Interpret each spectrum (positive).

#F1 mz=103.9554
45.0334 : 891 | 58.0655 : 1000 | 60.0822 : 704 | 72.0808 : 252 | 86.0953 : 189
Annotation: No confident match or formula. RT = 3883 s

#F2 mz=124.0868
42.0345 : 921 = C2H4N+ loss of C4H6N2 | 68.0584 : 94 | 82.0669 : 161 | 83.0585 : 683 | 107.0595 : 261 = C6H7N2+ loss of NH3 | 109.0501 : 186 | 109.0710 : 89 | 124.0864 : 1000 = C6H10N3+ precursor
Annotation: The ion is C6H10N3+. A better scan would help confirm this. RT = 3938 s

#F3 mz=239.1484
45.0343 : 1000 = C2H5O+ loss of C8H18O5 | 85.0652 : 29 | 89.0577 : 186 | 133.0833 : 61 | 165.1601 : 138
Annotation: Likely pentaethylene glycol, OCCOCCOCCOCCOCCO or a close isomer (C10H22O6, [M+H]+). Likely class: Organooxygen compounds. RT = 3812 s.
Possible structures for C10H22O6 [M+H]+ (probability): pentaethylene glycol, OCCOCCOCCOCCOCCO: 33% | something else: 67%

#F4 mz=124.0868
42.0340 : 293 = C2H4N+ loss of C4H6N2 | 43.0188 : 271 | 59.0590 : 45 | 82.9971 : 113 | 83.0609 : 697 = C4H7N2+ loss of C2H3N | 84.0686 : 39 | 94.0972 : 21 | 107.0581 : 65 | 124.0868 : 1000 = C6H10N3+ precursor
Annotation: The ion is C6H10N3+. A better scan would help confirm this. RT = 4196 s

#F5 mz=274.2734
43.0540 : 136 = C3H7+ | 62.0681 : 10 | 70.0633 : 9 | 71.0855 : 81 = C5H11+ | 88.0754 : 96 = C4H10NO+ loss of C12H26O | 106.0884 : 47 | 124.0873 : 109 | 230.2501 : 125 | 256.2624 : 126 = C16H34NO+ loss of H2O | 274.2720 : 1000 = C16H36NO2+ precursor
Annotation: Ion formula probably C16H36NO2+. RT = 4772 s.
Possible structures (probability): Palmitic acid, CCCCCCCCCCCCCCCC(=O)O as [M+NH4]+: 18% | Lauryldiethanolamine, CCCCCCCCCCCCN(CCO)CCO as [M+H]+: 15% | something else: 67%

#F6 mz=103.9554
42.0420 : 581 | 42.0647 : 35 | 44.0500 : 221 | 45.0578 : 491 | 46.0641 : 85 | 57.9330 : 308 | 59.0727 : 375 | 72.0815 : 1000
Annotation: No annotation. RT = 4476 s

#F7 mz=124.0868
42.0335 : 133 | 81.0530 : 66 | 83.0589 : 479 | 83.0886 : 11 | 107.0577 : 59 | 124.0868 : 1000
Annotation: The ion is C6H10N3+. RT = 4874 s

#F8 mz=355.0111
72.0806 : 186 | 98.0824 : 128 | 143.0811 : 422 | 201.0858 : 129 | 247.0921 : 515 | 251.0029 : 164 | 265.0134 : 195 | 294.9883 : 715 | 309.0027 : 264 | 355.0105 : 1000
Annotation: Small ions: 143.0811 C6H11N2O2+, 72.0806 C4H10N+. RT = 3646 s

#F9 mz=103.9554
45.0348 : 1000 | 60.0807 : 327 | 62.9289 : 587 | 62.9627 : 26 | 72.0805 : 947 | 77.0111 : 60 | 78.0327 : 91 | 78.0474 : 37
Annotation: No annotation. RT = 4617 s

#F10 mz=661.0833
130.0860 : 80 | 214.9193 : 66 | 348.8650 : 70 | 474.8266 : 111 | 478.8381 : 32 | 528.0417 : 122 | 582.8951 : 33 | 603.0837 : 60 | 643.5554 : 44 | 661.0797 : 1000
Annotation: Reads as inorganic or metal-containing ion. RT = 3802 s

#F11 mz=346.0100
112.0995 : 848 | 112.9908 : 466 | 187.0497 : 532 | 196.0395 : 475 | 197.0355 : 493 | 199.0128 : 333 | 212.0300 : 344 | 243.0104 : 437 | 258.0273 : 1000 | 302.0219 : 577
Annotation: No annotation. RT = 3748 s

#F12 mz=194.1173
45.0337 : 80 = C2H5O+ loss of C9H11NO | 58.0667 : 622 | 77.0387 : 553 = C6H5+ loss of C5H11NO2 | 77.0733 : 28 | 107.0478 : 167 | 135.0434 : 1000 = C8H7O2+ loss of C3H9N | 194.1148 : 397
Annotation: [M]+ of C11H16NO2; best candidate, uncertain: (4-carboxyphenyl)methyl-trimethylazanium, C[N+](C)(C)Cc1ccc(C(=O)O)cc1. RT = 4466 s.
Possible structures for C11H16NO2 [M]+ (probability): (4-carboxyphenyl)methyl-trimethylazanium, C[N+](C)(C)Cc1ccc(C(=O)O)cc1: 55% | (3-carboxyphenyl)methyl-trimethylazanium, C[N+](C)(C)Cc1cccc(C(=O)O)c1: 6% | something else: 39%

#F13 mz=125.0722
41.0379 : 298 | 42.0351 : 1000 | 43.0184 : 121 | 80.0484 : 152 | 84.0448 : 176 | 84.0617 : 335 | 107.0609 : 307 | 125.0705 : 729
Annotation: Likely formula C6H8N2O ([M+H]+, ion C6H9N2O+). RT = 4399 s

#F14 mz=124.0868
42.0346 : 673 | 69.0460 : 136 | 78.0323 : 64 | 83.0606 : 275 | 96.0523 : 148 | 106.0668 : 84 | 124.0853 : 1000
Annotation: Small ions: 83.0606 C4H7N2+, 42.0346 C2H4N+. Formula candidates: C6H10N3+ (49% of fragment height). RT = 4418 s

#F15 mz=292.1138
60.0444 : 49 = C2H6NO+ | 74.0603 : 62 = C3H8NO+ | 86.0596 : 94 = C4H8NO+ | 88.0395 : 105 = C3H6NO2+ | 102.0542 : 38 | 104.0706 : 28 | 114.0547 : 162 = C5H8NO2+ loss of C5H10N2O5 | 130.0496 : 67 = C5H8NO3+ loss of C5H10N2O4 | 132.0654 : 1000 = C5H10NO3+ loss of C5H8N2O4 | 160.0598 : 927 = C6H10NO4+ loss of C4H8N2O3
Annotation: [M+H]+ of C10H17N3O7; best candidate, uncertain: NC(=O)CN(CCN(CC(=O)O)CC(=O)O)CC(=O)O. RT = 3734 s.
Possible structures for C10H17N3O7 [M+H]+ (probability): NC(=O)CN(CCN(CC(=O)O)CC(=O)O)CC(=O)O: 69% | something else: 31%

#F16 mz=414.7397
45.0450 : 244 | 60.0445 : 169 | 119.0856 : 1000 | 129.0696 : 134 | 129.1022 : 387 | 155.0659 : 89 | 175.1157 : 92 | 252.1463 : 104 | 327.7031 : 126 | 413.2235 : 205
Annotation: Small ions: 129.0696 C10H9+, 119.0856 C9H11+, 60.0445 C2H6NO+. RT = 4063 s

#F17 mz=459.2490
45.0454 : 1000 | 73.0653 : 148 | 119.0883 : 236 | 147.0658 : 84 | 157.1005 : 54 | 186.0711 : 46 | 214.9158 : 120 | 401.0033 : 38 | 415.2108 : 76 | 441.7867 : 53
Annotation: Small ions: 157.1005 C12H13+, 73.0653 C4H9O+. RT = 3714 s

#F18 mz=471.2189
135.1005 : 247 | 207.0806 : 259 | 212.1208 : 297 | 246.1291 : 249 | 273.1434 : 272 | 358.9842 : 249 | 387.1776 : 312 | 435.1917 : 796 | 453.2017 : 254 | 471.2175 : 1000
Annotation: Likely formula C18H34N2O12 ([M+H]+, ion C18H35N2O12+). RT = 3779 s

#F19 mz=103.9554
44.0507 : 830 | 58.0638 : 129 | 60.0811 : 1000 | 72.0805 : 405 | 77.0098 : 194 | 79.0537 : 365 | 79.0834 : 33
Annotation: No confident match or formula. RT = 4690 s

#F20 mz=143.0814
44.0503 : 103 = C2H6N+ loss of C4H5NO2 | 56.0495 : 1000 = C3H6N+ loss of C3H5NO2 | 58.0651 : 175 = C3H8N+ loss of C3H3NO2 | 65.0397 : 100 | 73.0641 : 81 = C4H9O+ loss of C2H2N2O | 84.0666 : 73 | 85.0728 : 99 | 86.0614 : 242 | 97.0745 : 155 | 143.0796 : 115
Annotation: Likely formula C6H10N2O2 ([M+H]+, ion C6H11N2O2+). A better scan would help confirm this. RT = 3773 s

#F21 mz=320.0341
43.0181 : 97 = C2H3O+ | 45.0338 : 116 = C2H5O+ | 57.0347 : 88 | 167.0421 : 81 = C5H8N2NaO3+ loss of C3H7NO2S2 | 173.1311 : 95 | 188.9976 : 194 | 201.0255 : 309 = C5H13O4S2+ loss of C3H2N3NaO | 232.9959 : 127 | 275.0128 : 146 = C7H12N2NaO4S2+ loss of CH3NO | 320.0329 : 1000 = C8H15N3NaO5S2+ precursor
Annotation: Likely Cystinylglycine, NC(CSSCC(N)C(=O)NCC(=O)O)C(=O)O or a close isomer (C8H15N3O5S2, [M+Na]+). Another ion of the same compound would help confirm this. RT = 3657 s

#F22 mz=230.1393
44.0496 : 44 = C2H6N+ loss of C10H10N4 | 82.0653 : 354 = C5H8N+ loss of C7H8N4 | 84.9596 : 274 | 115.9759 : 56 | 124.0872 : 625 = C6H10N3+ loss of C6H6N2 | 148.0847 : 151 | 149.0871 : 44 | 156.8871 : 252 | 189.1051 : 48 | 230.1398 : 1000 = C12H16N5+ precursor
Annotation: Ion formula probably C12H16N5+. A better scan would help confirm this. RT = 3812 s

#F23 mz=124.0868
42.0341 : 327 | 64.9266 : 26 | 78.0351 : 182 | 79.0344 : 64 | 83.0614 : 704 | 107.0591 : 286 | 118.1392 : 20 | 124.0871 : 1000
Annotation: The ion is C6H10N3+. RT = 4260 s

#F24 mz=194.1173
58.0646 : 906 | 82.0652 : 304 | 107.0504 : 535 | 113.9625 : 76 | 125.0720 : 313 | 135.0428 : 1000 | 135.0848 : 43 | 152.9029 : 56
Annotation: The ion is C11H16NO2+. A better scan would help confirm this. RT = 4797 s

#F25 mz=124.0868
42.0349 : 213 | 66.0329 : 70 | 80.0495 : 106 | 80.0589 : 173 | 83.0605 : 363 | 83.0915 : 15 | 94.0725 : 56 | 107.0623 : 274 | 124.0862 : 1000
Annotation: The ion is C6H10N3+. A better scan would help confirm this. RT = 3750 s

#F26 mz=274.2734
41.0391 : 71 = C3H5+ | 43.0551 : 72 = C3H7+ | 45.0338 : 23 = C2H5O+ | 57.0702 : 82 = C4H9+ | 71.0846 : 84 = C5H11+ | 85.1008 : 23 = C6H13+ loss of C10H23NO2 | 106.0846 : 103 | 107.0907 : 53 | 256.2612 : 137 | 274.2731 : 1000 = C16H36NO2+ precursor
Annotation: The ion is C16H36NO2+. RT = 4165 s

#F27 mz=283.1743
45.0336 : 1000 = C2H5O+ | 73.0373 : 59 | 89.0589 : 322 = C4H9O2+ (*CCOCCO) | 133.1013 : 113 = C10H13+ loss of C2H14O7 | 177.0859 : 99 | 178.0895 : 47 | 188.0839 : 139 | 191.1736 : 94 | 253.1369 : 38 | 274.8218 : 119
Annotation: [M+H]+ of C12H26O7, probably Hexaethylene glycol, OCCOCCOCCOCCOCCOCCO. Likely class: Organooxygen compounds. A better scan would help confirm this. RT = 3820 s.
Possible structures for C12H26O7 [M+H]+ (probability): Hexaethylene glycol, OCCOCCOCCOCCOCCOCCO: 81% | something else: 19%

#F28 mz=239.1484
45.0336 : 1000 = C2H5O+ loss of C8H18O5 | 55.0303 : 94 | 133.0885 : 52 | 181.0840 : 75 | 193.1738 : 96
Annotation: Ion formula probably C10H23O6+. RT = 4869 s.
Possible structures for C10H22O6 [M+H]+ (probability): pentaethylene glycol, OCCOCCOCCOCCOCCO: 49% | something else: 51%

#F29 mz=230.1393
43.0544 : 262 = C3H7+ loss of C9H9N5 | 57.0692 : 205 = C4H9+ loss of C8H7N5 | 69.0695 : 423 = C5H9+ loss of C7H7N5 | 107.0623 : 291 | 117.0690 : 312 = C9H9+ loss of C3H7N5 | 124.0852 : 416 | 148.0867 : 219 = C8H10N3+ loss of C4H6N2 | 149.0825 : 248 = C7H9N4+ loss of C5H7N | 189.1129 : 240 = C10H13N4+ loss of C2H3N | 230.1401 : 1000 = C12H16N5+ precursor
Annotation: Ion formula probably C12H16N5+. A better scan would help confirm this. RT = 4377 s

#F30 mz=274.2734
43.0550 : 131 = C3H7+ | 55.0537 : 143 = C4H7+ | 57.0690 : 117 = C4H9+ | 85.0280 : 48 | 88.0749 : 271 = C4H10NO+ loss of C12H26O | 106.0851 : 51 | 144.1202 : 48 | 233.1402 : 45 | 256.2638 : 143 = C16H34NO+ loss of H2O | 274.2736 : 1000 = C16H36NO2+ precursor
Annotation: Likely formula C16H35NO2 ([M+H]+, ion C16H36NO2+). RT = 3706 s.
Possible structures (probability): Lauryldiethanolamine, CCCCCCCCCCCCN(CCO)CCO as [M+H]+: 29% | Palmitic acid, CCCCCCCCCCCCCCCC(=O)O as [M+NH4]+: 13% | something else: 58%

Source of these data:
Sample origin: Homo sapiens
Instrument: 6545 Q-TOF LC/MS
Study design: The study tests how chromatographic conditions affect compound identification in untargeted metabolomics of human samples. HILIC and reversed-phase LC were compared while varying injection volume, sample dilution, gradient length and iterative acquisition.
Dose: 5 uL injection
Dataset: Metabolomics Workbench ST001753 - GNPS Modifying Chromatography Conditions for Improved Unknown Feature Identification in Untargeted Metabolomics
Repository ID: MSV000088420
